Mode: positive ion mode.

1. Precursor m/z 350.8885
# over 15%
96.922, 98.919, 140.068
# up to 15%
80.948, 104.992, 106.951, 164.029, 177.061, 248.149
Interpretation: Likely inorganic or metal-containing ion. Confidence 0.80. Retention 0.2 min.

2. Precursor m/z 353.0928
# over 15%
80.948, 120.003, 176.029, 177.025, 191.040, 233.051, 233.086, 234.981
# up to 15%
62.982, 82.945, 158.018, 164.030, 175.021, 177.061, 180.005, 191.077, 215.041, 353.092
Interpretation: Precursor loses C6H10O5 to 191.040, C6H8O6 to 177.061. Retention 0.3 min.

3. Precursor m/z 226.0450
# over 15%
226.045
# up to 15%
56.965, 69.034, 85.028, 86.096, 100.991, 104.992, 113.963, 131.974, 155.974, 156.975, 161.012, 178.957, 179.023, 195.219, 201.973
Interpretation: Not annotated. Retention 0.4 min.

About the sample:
Sample origin: Homo sapiens
Mass spectrometer: Q Exactive
Dose: dilution factor 5
Extract: 80% ethanol
Material: serum (NIST SRM 1950)
Method: Kinetex 1.7 um C18
Dataset: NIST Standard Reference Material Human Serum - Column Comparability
